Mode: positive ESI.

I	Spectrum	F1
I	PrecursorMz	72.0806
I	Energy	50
m_z = 55.054 rel = 94 ion = C4H7+
m_z = 57.057 rel = 11
m_z = 72.081 rel = 100 ion = C4H10N+ precursor
ID: Composition C4H10N+; not identified further. tR 19.1 min.

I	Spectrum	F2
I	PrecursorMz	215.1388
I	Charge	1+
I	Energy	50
m_z = 70.065 rel = 100 ion = C4H8N+
m_z = 72.081 rel = 2
m_z = 132.065 rel = 2
m_z = 187.123 rel = 2
m_z = 215.139 rel = 4 ion = C10H19N2O3+ precursor
ID: [M+H]+ of C10H18N2O3; probably H-Pro-Val-OH, CC(C)C(NC(=O)C1CCCN1)C(=O)O or a near isomer. Likely class: Carboxylic acids and derivatives. tR 19.1 min.
Possible structures for C10H18N2O3 [M+H]+ (probability): H-Pro-Val-OH, CC(C)C(NC(=O)C1CCCN1)C(=O)O 0.78 | none of these 0.22

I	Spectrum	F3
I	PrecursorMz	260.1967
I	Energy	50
m_z = 53.494 rel = 14
m_z = 53.786 rel = 13
m_z = 54.331 rel = 18
m_z = 58.240 rel = 12
m_z = 84.081 rel = 100 ion = C5H10N+
m_z = 86.096 rel = 25 ion = C5H12N+
m_z = 147.113 rel = 15 ion = C6H15N2O2+
m_z = 147.391 rel = 14
m_z = 228.417 rel = 46
ID: C12H26N3O3+; most likely C12H25N3O3 as [M+H]+. No structure assigned. Likely class: Carboxylic acids and derivatives. tR 19.1 min.
Possible structures for C12H25N3O3 [M+H]+ (probability): leucyllysine, CC(C)CC(N)C(=O)NC(CCCCN)C(=O)O 0.04 | H-Lys-Leu-OH, CC(C)CC(NC(=O)C(N)CCCCN)C(=O)O 0.03 | Lysyl-Isoleucine, CCC(C)C(NC(=O)C(N)CCCCN)C(=O)O 0.03 | none of these 0.90

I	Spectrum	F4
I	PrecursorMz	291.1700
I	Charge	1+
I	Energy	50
m_z = 70.065 rel = 14 ion = C4H8N+
m_z = 98.060 rel = 15 ion = C5H8NO+
m_z = 98.096 rel = 96 ion = C6H12N+
m_z = 105.385 rel = 6
m_z = 201.499 rel = 7
m_z = 210.487 rel = 6
m_z = 228.394 rel = 12
m_z = 228.424 rel = 100
ID: Composition C16H23N2O3+; not identified further. Likely class: Benzene and substituted derivatives. tR 19.1 min.

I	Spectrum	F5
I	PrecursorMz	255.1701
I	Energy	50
m_z = 66.047 rel = 28
m_z = 70.065 rel = 37 ion = C4H8N+
m_z = 78.927 rel = 28
m_z = 86.097 rel = 100 ion = C5H12N+
m_z = 211.175 rel = 28
m_z = 255.171 rel = 30 ion = C13H23N2O3+ precursor
ID: Best ion formula, uncertain: C13H23N2O3+. tR 19.2 min.

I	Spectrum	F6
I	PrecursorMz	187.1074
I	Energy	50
m_z = 66.554 rel = 13
m_z = 70.065 rel = 100 ion = C4H8N+
m_z = 81.962 rel = 14
m_z = 83.350 rel = 12
m_z = 105.739 rel = 13
ID: C8H15N2O3+; most likely C8H14N2O3 as [M+H]+. No structure assigned. Likely class: Carboxylic acids and derivatives. A better scan would help confirm this. tR 19.2 min.
Possible structures for C8H14N2O3 [M+H]+ (probability): Alanyl-proline, CC(N)C(=O)N1CCCC1C(=O)O 0.30 | Methyl prolylglycinate, COC(=O)CNC(=O)C1CCCN1 0.05 | none of these 0.65

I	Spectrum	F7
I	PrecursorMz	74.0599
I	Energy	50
m_z = 46.065 rel = 15 ion = C2H8N+
m_z = 46.540 rel = 4
m_z = 55.546 rel = 5
m_z = 56.049 rel = 62 ion = C3H6N+
m_z = 57.033 rel = 40 ion = C3H5O+
m_z = 68.616 rel = 4
m_z = 74.060 rel = 100 ion = C3H8NO+ precursor
ID: C3H8NO+; most likely C3H7NO as [M+H]+. No structure assigned. tR 19.2 min.
Possible structures for C3H7NO [M+H]+ (probability): Aminoacetone, CC(=O)CN 0.39 | Propanamide, CCC(N)=O 0.09 | 2-aminoprop-2-en-1-ol, C=C(N)CO 0.03 | none of these 0.49

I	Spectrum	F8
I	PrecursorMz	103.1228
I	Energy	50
m_z = 44.029 rel = 7
m_z = 56.049 rel = 9 ion = C3H6N+
m_z = 57.053 rel = 9
m_z = 77.038 rel = 10
m_z = 86.096 rel = 100 ion = C5H12N+
ID: [M+H]+ of C5H14N2, probably Cadaverine, NCCCCCN. Likely class: Organonitrogen compounds. tR 19.2 min.
Possible structures for C5H14N2 [M+H]+ (probability): Cadaverine, NCCCCCN 0.84 | none of these 0.16

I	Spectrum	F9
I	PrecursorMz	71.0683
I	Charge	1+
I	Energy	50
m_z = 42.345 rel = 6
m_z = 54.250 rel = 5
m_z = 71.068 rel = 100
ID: Composition C4H8N+; not identified further. What was isolated is the M+1 isotope of that ion. tR 19.2 min.

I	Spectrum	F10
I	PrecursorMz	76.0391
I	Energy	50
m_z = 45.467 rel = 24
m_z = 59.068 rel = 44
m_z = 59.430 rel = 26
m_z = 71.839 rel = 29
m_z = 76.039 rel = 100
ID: Best ion formula, uncertain: C2H6NO2+. A better scan would help confirm this. tR 19.2 min.

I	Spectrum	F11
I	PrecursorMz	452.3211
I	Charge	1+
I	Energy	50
m_z = 54.951 rel = 23
m_z = 57.070 rel = 43 ion = C4H9+
m_z = 72.063 rel = 21
m_z = 77.941 rel = 24
m_z = 89.060 rel = 100 ion = C4H9O2+
m_z = 111.044 rel = 32 ion = C6H7O2+
m_z = 155.071 rel = 64 ion = C8H11O3+
m_z = 163.133 rel = 24 ion = C8H19O3+
m_z = 217.105 rel = 22
m_z = 321.157 rel = 22
ID: Tentatively Bis[2-(2-butoxyethoxy)ethyl] hexandioate, CCCCOCCOCCOC(=O)CCCCC(=O)OCCOCCOCCCC (C22H42O8, [M+NH4]+). A better scan would help confirm this. tR 19.2 min.
Possible structures for C22H42O8 [M+NH4]+ (probability): Bis[2-(2-butoxyethoxy)ethyl] hexandioate, CCCCOCCOCCOC(=O)CCCCC(=O)OCCOCCOCCCC 0.56 | CCCCCCCCCCCC(=O)OCC(O)C1OCC(OCCO)C1OCCO 0.13 | none of these 0.31

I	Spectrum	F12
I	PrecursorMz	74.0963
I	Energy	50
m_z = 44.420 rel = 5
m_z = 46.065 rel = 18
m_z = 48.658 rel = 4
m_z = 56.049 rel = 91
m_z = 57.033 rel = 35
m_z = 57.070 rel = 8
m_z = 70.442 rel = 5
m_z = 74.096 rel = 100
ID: C4H12N+; most likely C4H11N as [M+H]+. No structure assigned. The spectrum may be mixed. tR 19.2 min.

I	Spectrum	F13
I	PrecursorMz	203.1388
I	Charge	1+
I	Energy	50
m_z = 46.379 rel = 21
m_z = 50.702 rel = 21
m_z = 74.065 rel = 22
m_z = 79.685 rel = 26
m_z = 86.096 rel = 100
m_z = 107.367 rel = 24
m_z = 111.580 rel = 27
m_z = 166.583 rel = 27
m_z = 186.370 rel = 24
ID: Composition C9H19N2O3+; not identified further. A better scan would help confirm this. Some main peaks are unassigned, so the spectrum may be mixed. tR 19.2 min.

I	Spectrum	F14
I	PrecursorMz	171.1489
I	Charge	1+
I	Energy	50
m_z = 40.077 rel = 32
m_z = 46.065 rel = 100 ion = C2H8N+
m_z = 58.685 rel = 29
m_z = 72.044 rel = 92 ion = C3H6NO+
ID: Composition C9H19N2O+; not identified further. A better scan would help confirm this. tR 19.2 min.

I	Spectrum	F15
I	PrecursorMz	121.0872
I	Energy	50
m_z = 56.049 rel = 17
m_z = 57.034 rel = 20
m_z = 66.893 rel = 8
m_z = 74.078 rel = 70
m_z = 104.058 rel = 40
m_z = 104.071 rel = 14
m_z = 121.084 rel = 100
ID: By mass alone: 56.049 C3H6N+. The spectrum may be mixed. tR 19.2 min.

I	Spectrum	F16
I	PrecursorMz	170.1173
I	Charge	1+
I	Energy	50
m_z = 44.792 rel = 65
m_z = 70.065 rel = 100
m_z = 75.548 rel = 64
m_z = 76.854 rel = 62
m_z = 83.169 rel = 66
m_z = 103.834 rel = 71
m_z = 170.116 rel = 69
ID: Composition C9H16NO2+; not identified further. A better scan would help confirm this. Some main peaks are unassigned, so the spectrum may be mixed. tR 19.2 min.

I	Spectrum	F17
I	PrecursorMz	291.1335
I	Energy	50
m_z = 51.990 rel = 10
m_z = 70.065 rel = 19 ion = C4H8N+
m_z = 98.060 rel = 27 ion = C5H8NO+
m_z = 98.096 rel = 100 ion = C6H12N+
m_z = 122.147 rel = 9
m_z = 211.112 rel = 8
ID: C15H19N2O4+; most likely C15H18N2O4 as [M+H]+. No structure assigned. The spectrum may be mixed. tR 19.2 min.

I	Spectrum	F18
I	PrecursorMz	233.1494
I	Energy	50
m_z = 51.623 rel = 14
m_z = 56.050 rel = 26 ion = C3H6N+
m_z = 74.060 rel = 100 ion = C3H8NO+
m_z = 84.589 rel = 16
m_z = 86.096 rel = 62 ion = C5H12N+
m_z = 215.689 rel = 16
m_z = 228.409 rel = 93
ID: C10H21N2O4+; most likely C10H20N2O4 as [M+H]+. No structure assigned. Likely class: Carboxylic acids and derivatives. tR 19.2 min.
Possible structures for C10H20N2O4 [M+H]+ (probability): Threonylleucine, CC(C)CC(NC(=O)C(N)C(C)O)C(=O)O 0.11 | Thr-Ile, CCC(C)C(NC(=O)C(N)C(C)O)C(=O)O 0.05 | none of these 0.84

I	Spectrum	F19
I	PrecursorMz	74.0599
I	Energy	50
m_z = 42.570 rel = 5
m_z = 46.065 rel = 14 ion = C2H8N+
m_z = 48.423 rel = 4
m_z = 48.685 rel = 4
m_z = 52.819 rel = 4
m_z = 56.049 rel = 83 ion = C3H6N+
m_z = 57.033 rel = 33 ion = C3H5O+
m_z = 59.427 rel = 5
m_z = 63.864 rel = 4
m_z = 74.060 rel = 100 ion = C3H8NO+ precursor
ID: C3H8NO+; most likely C3H7NO as [M+H]+. No structure assigned. tR 19.2 min.
Possible structures for C3H7NO [M+H]+ (probability): Aminoacetone, CC(=O)CN 0.39 | Propanamide, CCC(N)=O 0.09 | 2-aminoprop-2-en-1-ol, C=C(N)CO 0.03 | none of these 0.49

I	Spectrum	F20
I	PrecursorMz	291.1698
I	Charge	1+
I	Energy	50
m_z = 70.065 rel = 13 ion = C4H8N+
m_z = 98.060 rel = 27 ion = C5H8NO+
m_z = 98.096 rel = 100 ion = C6H12N+
m_z = 291.172 rel = 11 ion = C16H23N2O3+ precursor
ID: Tentatively ethyl piperidinoacetylaminobenzoate, CCOC(=O)c1ccc(NC(=O)CN2CCCCC2)cc1 or a related isomer (C16H22N2O3, [M+H]+). tR 19.2 min.
Possible structures for C16H22N2O3 [M+H]+ (probability): ethyl piperidinoacetylaminobenzoate, CCOC(=O)c1ccc(NC(=O)CN2CCCCC2)cc1 0.42 | CN1CCCCC1C(=O)NC(Cc1ccccc1)C(=O)O 0.05 | none of these 0.53

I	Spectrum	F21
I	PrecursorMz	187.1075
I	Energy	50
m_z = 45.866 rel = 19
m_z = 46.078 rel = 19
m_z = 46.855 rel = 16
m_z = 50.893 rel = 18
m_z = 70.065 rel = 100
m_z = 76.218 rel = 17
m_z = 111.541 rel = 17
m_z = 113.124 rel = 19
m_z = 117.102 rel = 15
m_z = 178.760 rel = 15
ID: C8H15N2O3+; most likely C8H14N2O3 as [M+H]+. No structure assigned. Some main peaks are unassigned, so the spectrum may be mixed. tR 19.2 min.

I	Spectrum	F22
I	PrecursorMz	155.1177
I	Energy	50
m_z = 70.066 rel = 32 ion = C4H8N+
m_z = 86.097 rel = 100 ion = C5H12N+
m_z = 155.118 rel = 35 ion = C8H15N2O+ precursor
ID: C8H15N2O+; most likely C8H14N2O as [M+H]+. No structure assigned. tR 19.2 min.

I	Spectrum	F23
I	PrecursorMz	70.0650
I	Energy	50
m_z = 41.038 rel = 1 ion = C3H5+
m_z = 43.054 rel = 1 ion = C3H7+
m_z = 68.049 rel = 1
m_z = 70.065 rel = 100 ion = C4H8N+ precursor
ID: Composition C4H8N+; not identified further. tR 19.3 min.

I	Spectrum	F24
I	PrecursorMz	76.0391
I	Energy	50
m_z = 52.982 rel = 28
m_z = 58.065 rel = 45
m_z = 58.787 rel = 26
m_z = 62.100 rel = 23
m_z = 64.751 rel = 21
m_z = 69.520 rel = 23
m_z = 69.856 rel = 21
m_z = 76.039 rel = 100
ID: Best ion formula, uncertain: C2H6NO2+. A better scan would help confirm this. Some main peaks are unassigned, so the spectrum may be mixed. tR 19.3 min.

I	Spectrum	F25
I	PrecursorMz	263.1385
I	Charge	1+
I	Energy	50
m_z = 70.065 rel = 100 ion = C4H8N+
m_z = 150.023 rel = 3
m_z = 201.645 rel = 3
m_z = 224.550 rel = 3
m_z = 228.414 rel = 8
ID: C14H19N2O3+; most likely C14H18N2O3 as [M+H]+. No structure assigned. A better scan would help confirm this. tR 19.3 min.
Possible structures for C14H18N2O3 [M+H]+ (probability): Prolylyphenylalanine, O=C(O)C(Cc1ccccc1)NC(=O)C1CCCN1 0.29 | none of these 0.71

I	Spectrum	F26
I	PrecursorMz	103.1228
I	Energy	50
m_z = 55.453 rel = 10
m_z = 77.039 rel = 22
m_z = 86.096 rel = 100 ion = C5H12N+
m_z = 88.751 rel = 9
m_z = 92.416 rel = 8
m_z = 95.717 rel = 11
ID: [M+H]+ of C5H14N2, probably Cadaverine, NCCCCCN. Likely class: Organonitrogen compounds. tR 19.3 min.
Possible structures for C5H14N2 [M+H]+ (probability): Cadaverine, NCCCCCN 0.85 | none of these 0.15

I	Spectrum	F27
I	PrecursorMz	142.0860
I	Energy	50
m_z = 65.709 rel = 7
m_z = 70.065 rel = 100 ion = C4H8N+
m_z = 82.829 rel = 7
m_z = 96.081 rel = 31 ion = C6H10N+
m_z = 125.612 rel = 8
m_z = 142.086 rel = 77 ion = C7H12NO2+ precursor
ID: Composition C7H12NO2+; not identified further. tR 19.3 min.
Possible structures for C7H11NO2 [M+H]+ (probability): CC1OC(=O)C2CCCN12 0.18 | none of these 0.82

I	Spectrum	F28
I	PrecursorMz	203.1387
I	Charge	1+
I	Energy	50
m_z = 47.169 rel = 22
m_z = 83.576 rel = 21
m_z = 83.720 rel = 23
m_z = 84.080 rel = 23 ion = C5H10N+
m_z = 86.096 rel = 100 ion = C5H12N+
m_z = 94.556 rel = 20
m_z = 94.590 rel = 18
m_z = 132.102 rel = 26 ion = C6H14NO2+
ID: C9H19N2O3+; most likely C9H18N2O3 as [M+H]+. No structure assigned. Likely class: Carboxylic acids and derivatives. tR 19.3 min.
Possible structures for C9H18N2O3 [M+H]+ (probability): Ala-Leu, CC(C)CC(NC(=O)C(C)N)C(=O)O 0.39 | Ala-Ile, CCC(C)C(NC(=O)C(C)N)C(=O)O 0.10 | none of these 0.51

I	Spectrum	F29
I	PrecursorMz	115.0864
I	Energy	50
m_z = 42.860 rel = 2
m_z = 61.172 rel = 2
m_z = 65.518 rel = 3
m_z = 70.065 rel = 100 ion = C4H8N+
m_z = 86.330 rel = 2
m_z = 94.225 rel = 3
m_z = 97.075 rel = 3
m_z = 115.086 rel = 11 ion = C5H11N2O+ precursor
ID: Composition C5H11N2O+; not identified further. Likely class: Carboxylic acids and derivatives. tR 19.3 min.
Possible structures (probability): 3-aminopiperidin-2-one, NC1CCCNC1=O as [M+H]+ 0.27 | Ornithine, NCCCC(N)C(=O)O as [M+H-H2O]+ 0.27 | prolinamide, NC(=O)C1CCCN1 as [M+H]+ 0.07 | none of these 0.39

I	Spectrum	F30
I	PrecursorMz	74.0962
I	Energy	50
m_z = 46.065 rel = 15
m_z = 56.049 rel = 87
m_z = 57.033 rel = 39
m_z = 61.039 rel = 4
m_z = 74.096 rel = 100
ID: C4H12N+; most likely C4H11N as [M+H]+. No structure assigned. The spectrum may be mixed. tR 19.3 min.

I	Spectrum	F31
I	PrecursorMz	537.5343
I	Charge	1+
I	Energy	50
m_z = 81.634 rel = 4
m_z = 107.588 rel = 4
m_z = 132.189 rel = 4
m_z = 228.404 rel = 20
m_z = 228.435 rel = 10
m_z = 281.296 rel = 12
m_z = 282.279 rel = 100 ion = C18H36NO+
ID: Composition C34H69N2O2+; not identified further. tR 19.3 min.

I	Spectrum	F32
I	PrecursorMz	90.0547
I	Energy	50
m_z = 44.049 rel = 100 ion = C2H6N+
m_z = 90.055 rel = 4 ion = C3H8NO2+ precursor
ID: Tentatively Alanine, CC(N)C(=O)O (C3H7NO2, [M+H]+). Likely class: Carboxylic acids and derivatives. tR 19.3 min.
Possible structures for C3H7NO2 [M+H]+ (probability): Alanine, CC(N)C(=O)O 0.51 | Sarcosine, CNCC(=O)O 0.13 | none of these 0.36

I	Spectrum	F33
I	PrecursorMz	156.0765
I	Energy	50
m_z = 43.177 rel = 7
m_z = 59.646 rel = 7
m_z = 83.061 rel = 11 ion = C4H7N2+ (piece *Cc1c[nH]cn1)
m_z = 95.060 rel = 12 ion = C5H7N2+
m_z = 105.617 rel = 8
m_z = 110.071 rel = 100 ion = C5H8N3+ histidine immonium
ID: Best structure, with high confidence: histidine, NC(Cc1c[nH]cn1)C(=O)O (C6H9N3O2, [M+H]+). Likely class: Carboxylic acids and derivatives. tR 19.3 min.
Possible structures for C6H9N3O2 [M+H]+ (probability): histidine, NC(Cc1c[nH]cn1)C(=O)O 0.90 | none of these 0.10

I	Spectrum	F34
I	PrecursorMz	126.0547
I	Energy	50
m_z = 54.025 rel = 22
m_z = 70.065 rel = 44 ion = C4H8N+
m_z = 84.107 rel = 27
m_z = 98.060 rel = 37 ion = C5H8NO+
m_z = 126.055 rel = 100 ion = C6H8NO2+ precursor
ID: C6H8NO2+; most likely C6H7NO2 as [M+H]+. No structure assigned. tR 19.3 min.
Possible structures (probability): 2,3-dihydropyridin-6-yl formate, O=COC1=NCCC=C1 as [M+H]+ 0.05 | (5-methyl-2H-pyrrol-4-yl) formate, CC1=NCC=C1OC=O as [M+H]+ 0.03 | O=C1CCCC(C(=O)O)N1 as [M+H-H2O]+ 0.03 | none of these 0.89

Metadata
Organism or sample type: Escherichia coli
Acquired on: Thermo Orbitrap Exploris 240
Sample metadata: treatment: untreated growth control; time: 2 h; strain: clinical isolate; material: culture supernatant; sample source: E coli bacteria medium supernatant; timepoint: 2h
Dataset: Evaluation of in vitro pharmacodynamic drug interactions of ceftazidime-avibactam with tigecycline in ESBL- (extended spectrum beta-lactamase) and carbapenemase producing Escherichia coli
